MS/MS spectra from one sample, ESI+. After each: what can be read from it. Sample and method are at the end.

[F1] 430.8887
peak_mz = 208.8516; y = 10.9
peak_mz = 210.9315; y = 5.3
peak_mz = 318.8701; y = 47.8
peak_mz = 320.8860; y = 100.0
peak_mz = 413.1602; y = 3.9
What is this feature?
Likely inorganic or metal-containing ion. tR 89.0 min.

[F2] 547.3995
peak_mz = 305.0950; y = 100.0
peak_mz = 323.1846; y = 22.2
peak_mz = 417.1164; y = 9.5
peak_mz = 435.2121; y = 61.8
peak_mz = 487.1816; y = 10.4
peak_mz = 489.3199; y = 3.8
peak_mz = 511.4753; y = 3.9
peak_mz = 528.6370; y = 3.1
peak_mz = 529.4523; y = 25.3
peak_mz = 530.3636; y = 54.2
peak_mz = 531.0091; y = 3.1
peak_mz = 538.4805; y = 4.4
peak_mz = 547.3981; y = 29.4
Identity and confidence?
The ion is C33H55O6+. This scan alone may not settle the call. Much of the strong signal is not assigned to this ion. tR 89.0 min.

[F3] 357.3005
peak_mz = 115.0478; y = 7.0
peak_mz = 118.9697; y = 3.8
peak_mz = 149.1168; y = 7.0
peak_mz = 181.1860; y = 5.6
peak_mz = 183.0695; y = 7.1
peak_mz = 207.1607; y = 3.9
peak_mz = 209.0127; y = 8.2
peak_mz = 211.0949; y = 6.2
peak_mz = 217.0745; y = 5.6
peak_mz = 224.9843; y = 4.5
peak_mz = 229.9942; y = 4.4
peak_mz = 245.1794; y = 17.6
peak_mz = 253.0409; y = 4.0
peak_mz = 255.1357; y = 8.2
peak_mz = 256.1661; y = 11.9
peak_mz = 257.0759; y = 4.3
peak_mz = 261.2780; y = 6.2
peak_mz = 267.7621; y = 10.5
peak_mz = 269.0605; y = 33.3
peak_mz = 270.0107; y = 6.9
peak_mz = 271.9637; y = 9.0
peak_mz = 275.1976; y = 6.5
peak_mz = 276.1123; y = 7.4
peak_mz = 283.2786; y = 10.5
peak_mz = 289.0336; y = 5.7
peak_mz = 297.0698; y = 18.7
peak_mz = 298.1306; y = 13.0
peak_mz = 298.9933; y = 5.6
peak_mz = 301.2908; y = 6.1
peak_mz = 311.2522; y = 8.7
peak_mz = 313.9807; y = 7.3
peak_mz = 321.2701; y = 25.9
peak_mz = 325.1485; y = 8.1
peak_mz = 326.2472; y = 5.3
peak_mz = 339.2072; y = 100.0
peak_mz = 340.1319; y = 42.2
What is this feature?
Ion formula probably C21H41O4+. tR 89.1 min.

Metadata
Organism or sample type: Homo sapiens
Instrument: LTQ Orbitrap Velos
Preparation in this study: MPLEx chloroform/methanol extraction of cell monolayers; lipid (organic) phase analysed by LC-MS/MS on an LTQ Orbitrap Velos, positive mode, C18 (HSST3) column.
Run details: material: cultured lung cells, lipid extract; strain: Calu-3; extract: MPLEx chloroform/methanol, organic phase (lipids); method: lipidomics LC-MS/MS, positive mode, C18 column, LTQ Orbitrap Velos; time: 0 h; treatment: mock infection
Dataset: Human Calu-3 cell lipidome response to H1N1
Keywords: omics, lipidomics, H7N9
MassIVE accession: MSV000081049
